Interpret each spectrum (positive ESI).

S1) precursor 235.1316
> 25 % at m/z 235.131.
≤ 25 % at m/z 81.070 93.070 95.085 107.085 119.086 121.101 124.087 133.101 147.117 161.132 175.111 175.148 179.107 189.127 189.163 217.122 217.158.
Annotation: Precursor loses H2O to 217.122, CH2O2 to 189.127, C2H4O2 to 175.111. Fragments with one fitting formula: 161.132 C12H17+, 147.117 C11H15+, 133.101 C10H13+, 124.087 C6H10N3+, 121.101 C9H13+, 119.086 C9H11+, 107.085 C8H11+, 95.085 C7H11+, 93.070 C7H9+, 81.070 C6H9+. Retention time: 8.8 min.

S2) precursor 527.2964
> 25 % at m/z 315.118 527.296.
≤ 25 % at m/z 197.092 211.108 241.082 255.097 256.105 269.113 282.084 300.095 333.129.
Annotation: Candidate ion formulas, none certain: C26H43N2O9+ (score 0.54, explains 97%). If C26H43N2O9+: fragment formulas: 333.129 C13H21N2O8+, 315.118 C13H19N2O7+, 269.113 C12H17N2O5+, 255.097 C11H15N2O5+, 241.082 C10H13N2O5+, 211.108 C10H15N2O3+, 197.092 C9H13N2O3+. Retention time: 8.8 min.

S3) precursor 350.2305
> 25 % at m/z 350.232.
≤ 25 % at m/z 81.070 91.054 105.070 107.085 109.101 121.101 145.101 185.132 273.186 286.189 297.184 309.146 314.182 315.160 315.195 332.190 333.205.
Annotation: Fragments with one fitting formula: 145.101 C11H13+, 121.101 C9H13+, 109.101 C8H13+, 107.085 C8H11+, 105.070 C8H9+, 91.054 C7H7+, 81.070 C6H9+. Commonly read as 91.054 (benzyl or tropylium), though other structures fit. Retention time: 8.9 min.

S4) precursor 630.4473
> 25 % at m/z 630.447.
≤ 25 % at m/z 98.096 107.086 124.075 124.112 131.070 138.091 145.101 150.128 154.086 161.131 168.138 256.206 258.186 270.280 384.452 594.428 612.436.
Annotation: Likely formula C36H59N3O6 ([M+H]+, ion C36H60N3O6+). Retention time: 9.0 min.
Annotated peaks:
- 98.096: C6H12N+
- 107.086: C8H11+
- 124.075: C7H10NO+
- 124.112: C8H14N+
- 131.070: C6H11O3+
- 138.091: C8H12NO+
- 145.101: C11H13+
- 150.128: C10H16N+
- 154.086: C8H12NO2+
- 168.138: C10H18NO+
- 256.206: C18H26N+
- 258.186: C17H24NO+
- 270.280: C17H36NO+
- 594.428: C36H56N3O4+ (2 H2O lost)
- 612.436: C36H58N3O5+ (H2O lost)
- 630.447: precursor

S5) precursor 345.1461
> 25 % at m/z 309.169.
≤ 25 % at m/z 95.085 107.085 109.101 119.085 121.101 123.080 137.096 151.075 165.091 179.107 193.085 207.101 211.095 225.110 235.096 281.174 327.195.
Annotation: Precursor loses HCl to 309.169. Fragments with one fitting formula: 165.091 C10H13O2+, 151.075 C9H11O2+, 137.096 C9H13O+, 123.080 C8H11O+, 121.101 C9H13+, 119.085 C9H11+, 109.101 C8H13+, 107.085 C8H11+, 95.085 C7H11+. Retention time: 9.3 min.

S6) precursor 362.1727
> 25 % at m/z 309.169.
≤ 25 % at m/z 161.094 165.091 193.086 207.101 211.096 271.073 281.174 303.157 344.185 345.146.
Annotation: Precursor loses NH3 to 345.146. Candidate ion formulas, none certain: C16H29NO6P+ (score 0.67, explains 75%); C21H25NNaO3+ (score 0.11, explains 79%). If C16H29NO6P+: peaks explained: 345.146 C16H26O6P+, 207.101 C12H15O3+, 193.086 C11H13O3+, 165.091 C10H13O2+. Retention time: 9.4 min.

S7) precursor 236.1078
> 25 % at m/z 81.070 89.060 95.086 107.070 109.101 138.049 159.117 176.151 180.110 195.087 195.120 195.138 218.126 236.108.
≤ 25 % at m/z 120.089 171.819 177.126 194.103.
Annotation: Ion formula C11H19NNaOS+; adduct and structure open. This ion alone may not settle the call. Retention time: 9.4 min.

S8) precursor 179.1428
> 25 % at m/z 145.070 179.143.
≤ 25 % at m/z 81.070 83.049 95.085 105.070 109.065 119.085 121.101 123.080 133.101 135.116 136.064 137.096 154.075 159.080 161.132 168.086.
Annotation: Likely formula C12H18O ([M+H]+, ion C12H19O+). Retention time: 9.4 min.

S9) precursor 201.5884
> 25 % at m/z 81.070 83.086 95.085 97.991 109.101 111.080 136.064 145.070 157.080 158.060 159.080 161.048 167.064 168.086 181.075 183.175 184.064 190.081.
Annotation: Not annotated. Retention time: 9.4 min.

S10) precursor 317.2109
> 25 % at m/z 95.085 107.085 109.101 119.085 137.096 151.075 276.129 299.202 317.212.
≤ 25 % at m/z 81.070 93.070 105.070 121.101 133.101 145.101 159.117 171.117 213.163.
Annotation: Ion formula C20H29O3+; adduct and structure open. Retention time: 9.5 min.
Structure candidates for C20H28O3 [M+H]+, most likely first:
- 0.38 hydroxyretinoate, CC(C=CC1=C(C)C(O)CCC1(C)C)=CC=CC(C)=CC(=O)O
- 0.04 18-hydroxyretinoate, CC(C=CC1=C(CO)CCCC1(C)C)=CC=CC(C)=CC(=O)O
- 0.03 C=C1CCC2C(C)(C)C(=O)CCC2(C)C1CCC1=CC(=O)OC1
- 0.55 none of these
Annotated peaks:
- 81.070: C6H9+
- 93.070: C7H9+
- 95.085: C7H11+
- 105.070: C8H9+
- 107.085: C8H11+
- 109.101: C8H13+
- 119.085: C9H11+ (C11H18O3 lost)
- 121.101: C9H13+ (C11H16O3 lost)
- 133.101: C10H13+ (C10H16O3 lost)
- 137.096: C9H13O+ (C11H16O2 lost)
- 145.101: C11H13+ (C9H16O3 lost)
- 151.075: C9H11O2+ (C11H18O lost)
- 159.117: C12H15+ (C8H14O3 lost)
- 171.117: C13H15+ (C7H14O3 lost)
- 213.163: C16H21+ (C4H8O3 lost)
- 317.212: precursor

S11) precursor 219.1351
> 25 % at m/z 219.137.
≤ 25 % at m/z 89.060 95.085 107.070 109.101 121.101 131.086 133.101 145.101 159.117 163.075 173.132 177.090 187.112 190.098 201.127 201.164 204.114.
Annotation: Fragments with one fitting formula: 145.101 C11H13+, 121.101 C9H13+, 109.101 C8H13+, 107.070 C4H11O3+, 95.085 C7H11+, 89.060 C4H9O2+. Commonly read as 89.060 (polyethylene glycol unit), though other structures fit. Retention time: 9.5 min.

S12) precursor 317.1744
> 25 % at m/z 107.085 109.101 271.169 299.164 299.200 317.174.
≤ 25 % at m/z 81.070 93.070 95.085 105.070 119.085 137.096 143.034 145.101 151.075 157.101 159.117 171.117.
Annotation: Ion formula C19H25O4+; adduct and structure open. Retention time: 9.5 min.
Annotated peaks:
- 81.070: C6H9+
- 93.070: C7H9+
- 95.085: C7H11+
- 105.070: C8H9+
- 107.085: C8H11+
- 109.101: C8H13+
- 119.085: C9H11+ (C10H14O4 lost)
- 137.096: C9H13O+ (C10H12O3 lost)
- 143.034: C6H7O4+ (C13H18 lost)
- 145.101: C11H13+ (C8H12O4 lost)
- 151.075: C9H11O2+ (C10H14O2 lost)
- 157.101: C12H13+ (C7H12O4 lost)
- 159.117: C12H15+ (C7H10O4 lost)
- 171.117: C13H15+ (C6H10O4 lost)
- 271.169: C18H23O2+ (CH2O2 lost)
- 299.164: C19H23O3+ (H2O lost)
- 317.174: precursor

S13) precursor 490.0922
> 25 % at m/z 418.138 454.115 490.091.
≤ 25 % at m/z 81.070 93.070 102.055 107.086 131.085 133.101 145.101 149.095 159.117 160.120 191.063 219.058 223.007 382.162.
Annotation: Precursor loses HCl to 454.115. Fragments with one fitting formula: 159.117 C12H15+, 133.101 C10H13+, 107.086 C8H11+, 102.055 C4H8NO2+, 93.070 C7H9+, 81.070 C6H9+. Retention time: 9.5 min.

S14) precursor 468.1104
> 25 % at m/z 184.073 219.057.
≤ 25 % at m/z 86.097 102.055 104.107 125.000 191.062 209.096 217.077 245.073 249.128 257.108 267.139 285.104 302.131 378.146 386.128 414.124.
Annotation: Likely calcium adduct ion: CaC18H26N3O7S+. Retention time: 9.5 min.

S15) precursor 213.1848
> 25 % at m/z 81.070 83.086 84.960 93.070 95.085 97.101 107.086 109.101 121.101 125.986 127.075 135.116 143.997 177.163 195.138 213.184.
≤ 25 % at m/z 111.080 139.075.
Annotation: Likely formula C13H24O2 ([M+H]+, ion C13H25O2+). Retention time: 9.5 min.
Annotated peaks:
- 81.070: C6H9+ (C7H16O2 lost)
- 83.086: C6H11+ (C7H14O2 lost)
- 93.070: C7H9+ (C6H16O2 lost)
- 95.085: C7H11+ (C6H14O2 lost)
- 97.101: C7H13+ (C6H12O2 lost)
- 107.086: C8H11+ (C5H14O2 lost)
- 109.101: C8H13+ (C5H12O2 lost)
- 111.080: C7H11O+ (C6H14O lost)
- 127.075: C7H11O2+ (C6H14 lost)
- 135.116: C10H15+ (C3H10O2 lost)
- 177.163: C13H21+ (2 H2O lost)
- 213.184: precursor

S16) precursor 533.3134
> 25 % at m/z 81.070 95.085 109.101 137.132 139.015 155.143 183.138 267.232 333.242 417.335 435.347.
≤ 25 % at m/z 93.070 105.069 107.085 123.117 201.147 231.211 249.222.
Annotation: Fragments with one fitting formula: 155.143 C10H19O+, 137.132 C10H17+, 123.117 C9H15+, 109.101 C8H13+, 107.085 C8H11+, 105.069 C8H9+, 95.085 C7H11+, 93.070 C7H9+, 81.070 C6H9+. Retention time: 9.5 min.

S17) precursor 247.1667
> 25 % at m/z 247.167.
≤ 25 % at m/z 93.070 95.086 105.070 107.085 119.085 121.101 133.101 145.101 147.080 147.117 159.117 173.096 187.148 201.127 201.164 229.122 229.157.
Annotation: Ion formula C14H24NaO2+; adduct and structure open. This ion alone may not settle the call. Retention time: 9.5 min.
Annotated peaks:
- 93.070: C7H9+ (C7H15NaO2 lost)
- 95.086: C7H11+ (C7H13NaO2 lost)
- 105.070: C8H9+ (C6H15NaO2 lost)
- 107.085: C8H11+ (C6H13NaO2 lost)
- 119.085: C9H11+ (C5H13NaO2 lost)
- 121.101: C9H13+ (C5H11NaO2 lost)
- 133.101: C10H13+ (C4H11NaO2 lost)
- 145.101: C11H13+ (C3H11NaO2 lost)
- 147.117: C11H15+ (C3H9NaO2 lost)
- 159.117: C12H15+ (C2H9NaO2 lost)
- 187.148: C14H19+ (H5NaO2 lost)
- 229.157: C14H22NaO+ (H2O lost)
- 247.167: precursor

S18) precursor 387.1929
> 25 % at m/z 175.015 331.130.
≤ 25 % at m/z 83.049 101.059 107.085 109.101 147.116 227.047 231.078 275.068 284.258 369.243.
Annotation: Best ion formula, uncertain: C21H27N2O5+. Retention time: 9.6 min.

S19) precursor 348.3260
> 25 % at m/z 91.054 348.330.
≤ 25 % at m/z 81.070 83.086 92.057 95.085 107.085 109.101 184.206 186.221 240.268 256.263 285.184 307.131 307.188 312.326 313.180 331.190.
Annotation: Candidate ion formulas, none certain: C23H42NO+ (score 0.78, explains 71%). The first would be C23H41NO as [M+H]+. If C23H42NO+: peaks explained: 256.263 C16H34NO+, 240.268 C16H34N+, 186.221 C12H28N+, 184.206 C12H26N+, 109.101 C8H13+, 107.085 C8H11+, 95.085 C7H11+, 91.054 C7H7+, 83.086 C6H11+, 81.070 C6H9+. Retention time: 9.6 min.

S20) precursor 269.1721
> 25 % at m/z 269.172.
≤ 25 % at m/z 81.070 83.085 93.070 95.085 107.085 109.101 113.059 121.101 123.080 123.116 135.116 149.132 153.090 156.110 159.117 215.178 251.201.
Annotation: Fragments with one fitting formula: 149.132 C11H17+, 83.085 C6H11+. Retention time: 9.7 min.

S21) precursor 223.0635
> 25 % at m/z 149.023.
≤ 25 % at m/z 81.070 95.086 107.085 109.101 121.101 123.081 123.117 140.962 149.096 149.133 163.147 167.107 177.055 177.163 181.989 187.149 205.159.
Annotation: Fragments with one fitting formula: 107.085 C8H11+, 95.086 C7H11+, 81.070 C6H9+. Retention time: 10.0 min.

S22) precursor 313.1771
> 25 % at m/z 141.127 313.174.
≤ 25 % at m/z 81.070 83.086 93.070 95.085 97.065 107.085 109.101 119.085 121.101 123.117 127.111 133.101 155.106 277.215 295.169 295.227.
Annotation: Fragments with one fitting formula: 155.106 C9H15O2+, 141.127 C9H17O+, 133.101 C10H13+, 127.111 C8H15O+, 123.117 C9H15+, 121.101 C9H13+, 119.085 C9H11+, 109.101 C8H13+, 107.085 C8H11+, 97.065 C6H9O+, 95.085 C7H11+, 93.070 C7H9+, 83.086 C6H11+, 81.070 C6H9+. Retention time: 10.0 min.

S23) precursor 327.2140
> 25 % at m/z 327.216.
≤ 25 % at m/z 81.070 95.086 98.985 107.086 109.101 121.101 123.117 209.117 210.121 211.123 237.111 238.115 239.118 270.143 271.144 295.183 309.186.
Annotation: Fragments with one fitting formula: 123.117 C9H15+, 121.101 C9H13+, 109.101 C8H13+, 107.086 C8H11+, 95.086 C7H11+, 81.070 C6H9+. Retention time: 10.1 min.

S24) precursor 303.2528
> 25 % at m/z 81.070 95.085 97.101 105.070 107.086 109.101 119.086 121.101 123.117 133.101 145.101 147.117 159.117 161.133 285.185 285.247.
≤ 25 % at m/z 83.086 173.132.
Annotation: A weak lead: MG 14:0, C17H34O4, [M+H]+. Retention time: 10.1 min.
Annotated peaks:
- 81.070: C6H9+
- 83.086: C6H11+
- 95.085: C7H11+
- 97.101: C7H13+
- 105.070: C8H9+ (C9H26O4 lost)
- 107.086: C8H11+ (C9H24O4 lost)
- 109.101: C8H13+ (C9H22O4 lost)
- 119.086: C9H11+ (C8H24O4 lost)
- 121.101: C9H13+ (C8H22O4 lost)
- 123.117: C9H15+ (C8H20O4 lost)
- 133.101: C10H13+ (C7H22O4 lost)
- 145.101: C11H13+ (C6H22O4 lost)
- 147.117: C11H15+ (C6H20O4 lost)
- 159.117: C12H15+ (C5H20O4 lost)
- 161.133: C12H17+ (C5H18O4 lost)

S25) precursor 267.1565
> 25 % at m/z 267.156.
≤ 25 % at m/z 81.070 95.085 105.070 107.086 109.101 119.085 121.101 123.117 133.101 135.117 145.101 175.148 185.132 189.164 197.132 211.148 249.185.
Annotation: Best ion formula, uncertain: C13H24NaO4+. This ion alone may not settle the call. Retention time: 10.1 min.
Annotated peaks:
- 81.070: C6H9+ (C7H15NaO4 lost)
- 95.085: C7H11+ (C6H13NaO4 lost)
- 105.070: C8H9+ (C5H15NaO4 lost)
- 107.086: C8H11+ (C5H13NaO4 lost)
- 109.101: C8H13+ (C5H11NaO4 lost)
- 119.085: C9H11+ (C4H13NaO4 lost)
- 121.101: C9H13+ (C4H11NaO4 lost)
- 123.117: C9H15+ (C4H9NaO4 lost)
- 133.101: C10H13+ (C3H11NaO4 lost)
- 135.117: C10H15+ (C3H9NaO4 lost)
- 145.101: C11H13+ (C2H11NaO4 lost)
- 175.148: C13H19+ (H5NaO4 lost)
- 267.156: precursor

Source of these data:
Source given for the study: environmental samples
Mass spectrometer: Q Exactive
Preparation in this study: PPL solid-phase extraction of seawater DOM acidified to different pH; non-targeted LC-MS/MS on Q Exactive.
Material: seawater dissolved organic matter
Setting: coastal pier, seawater
Extract: PPL solid-phase extraction at pH 6
Treatment: sample pH 6 before extraction
Data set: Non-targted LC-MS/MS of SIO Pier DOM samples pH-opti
Keywords: DOM, non-targted metabolomics, San Diego, Ocean
Accession: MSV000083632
